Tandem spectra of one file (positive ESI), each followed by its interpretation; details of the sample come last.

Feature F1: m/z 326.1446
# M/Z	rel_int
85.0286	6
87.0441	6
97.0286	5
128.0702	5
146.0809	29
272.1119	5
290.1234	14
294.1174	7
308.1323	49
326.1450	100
C12H24NO9+; most likely C12H23NO9 as [M+H]+. No structure assigned. Likely class: Organooxygen compounds. Retention 0.8 min.
Fragment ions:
  m/z 85.0286 C4H5O2+
  m/z 87.0441 C4H7O2+
  m/z 97.0286 C5H5O2+
  m/z 128.0702 C6H10NO2+ (loss of C6H14O7)
  m/z 146.0809 C6H12NO3+ (loss of C6H12O6)
  m/z 272.1119 C12H18NO6+ (loss of 3 H2O)
  m/z 290.1234 C12H20NO7+ (loss of 2 H2O)
  m/z 294.1174 C11H20NO8+ (loss of CH4O)
  m/z 326.1450 precursor

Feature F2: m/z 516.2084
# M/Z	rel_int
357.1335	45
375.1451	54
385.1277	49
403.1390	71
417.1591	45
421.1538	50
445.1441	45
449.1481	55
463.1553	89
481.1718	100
Tentative composition C23H34NO12+. Retention 5.1 min.
Fragment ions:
  m/z 357.1335 C20H21O6+ (loss of C3H13NO6)
  m/z 375.1451 C20H23O7+ (loss of C3H11NO5)
  m/z 385.1277 C21H21O7+ (loss of C2H13NO5)
  m/z 403.1390 C21H23O8+ (loss of C2H11NO4)
  m/z 481.1718 C23H29O11+ (loss of H2O + NH3)

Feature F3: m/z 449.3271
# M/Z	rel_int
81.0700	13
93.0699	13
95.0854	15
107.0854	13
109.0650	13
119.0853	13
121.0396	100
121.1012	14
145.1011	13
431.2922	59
Small ions: 145.1011 C11H13+, 121.1012 C9H13+, 119.0853 C9H11+, 109.0650 C7H9O+, 107.0854 C8H11+, 95.0854 C7H11+, 93.0699 C7H9+, 81.0700 C6H9+. Formula candidates: C28H41N4O+ (97% of fragment height). Retention 10.2 min.

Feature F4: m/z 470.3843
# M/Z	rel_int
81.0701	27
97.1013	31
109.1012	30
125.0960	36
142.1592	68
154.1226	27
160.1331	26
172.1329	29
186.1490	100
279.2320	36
Tentative composition C27H52NO5+. Retention 10.4 min.
Fragment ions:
  m/z 81.0701 C6H9+
  m/z 97.1013 C7H13+
  m/z 109.1012 C8H13+
  m/z 125.0960 C8H13O+
  m/z 142.1592 C9H20N+
  m/z 154.1226 C9H16NO+
  m/z 160.1331 C8H18NO2+
  m/z 172.1329 C9H18NO2+
  m/z 186.1490 C10H20NO2+
  m/z 279.2320 C18H31O2+ (loss of C9H21NO3)

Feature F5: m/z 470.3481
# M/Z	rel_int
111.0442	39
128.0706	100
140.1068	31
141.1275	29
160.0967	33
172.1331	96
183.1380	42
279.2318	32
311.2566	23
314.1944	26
Tentative composition C26H48NO6+. Retention 10.6 min.
Structure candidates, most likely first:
  CCCCCCCCCCCCCC(O)CC1CC(O)CC2(CC3OC(=O)C=CC3O2)O1 as [M+NH4]+ 10%
  O=CCCC(CC(=O)O)NC(=O)CCCCCCCCCCCCCCCCCCC(=O)O as [M+H]+ 4%
  something else 86%
Fragment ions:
  m/z 111.0442 C6H7O2+
  m/z 128.0706 C6H10NO2+
  m/z 140.1068 C8H14NO+
  m/z 141.1275 C9H17O+
  m/z 160.0967 C7H14NO3+
  m/z 172.1331 C9H18NO2+
  m/z 183.1380 C11H19O2+
  m/z 279.2318 C18H31O2+ (loss of C8H17NO4)
  m/z 311.2566 C19H35O3+ (loss of C7H13NO3)

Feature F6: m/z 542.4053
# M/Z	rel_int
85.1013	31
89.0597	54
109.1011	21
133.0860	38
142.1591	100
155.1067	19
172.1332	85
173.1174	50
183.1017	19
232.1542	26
Formula candidates: C30H56NO7+ (96% of fragment height). Under C30H56NO7+: assigned ions: 232.1542 C11H22NO4+, 183.1017 C10H15O3+, 173.1174 C9H17O3+, 172.1332 C9H18NO2+, 155.1067 C9H15O2+, 142.1591 C9H20N+, 109.1011 C8H13+, 85.1013 C6H13+. Retention 10.6 min.

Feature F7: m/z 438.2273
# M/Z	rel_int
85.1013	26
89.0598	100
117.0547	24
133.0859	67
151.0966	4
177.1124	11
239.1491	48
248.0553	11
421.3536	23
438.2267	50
Small ions: 133.0859 C6H13O3+, 117.0547 C5H9O3+, 89.0598 C4H9O2+, 85.1013 C6H13+. Possible markers: 133.0859 (polyethylene glycol unit), 89.0598 (polyethylene glycol unit). Retention 11.0 min.

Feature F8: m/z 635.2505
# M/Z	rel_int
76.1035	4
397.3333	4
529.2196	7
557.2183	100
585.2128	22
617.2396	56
Neutral losses: H2O to 617.2396. Formula candidates: C35H39O11+ (86% of fragment height); C36H35N4O7+ (86% of fragment height). Top candidate: [M+H]+ of C35H38O11. Under C35H39O11+: fragments: 617.2396 C35H37O10+, 585.2128 C34H33O9+, 557.2183 C33H33O8+, 529.2196 C32H33O7+. Retention 11.2 min.

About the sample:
Source given for the study: environmental samples
MS platform: Q Exactive
Method: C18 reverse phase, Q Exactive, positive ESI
Extract: solid phase extraction (PPL), methanol
Material: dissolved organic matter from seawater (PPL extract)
Title: Lab ETNP 2017 and 2018
MassIVE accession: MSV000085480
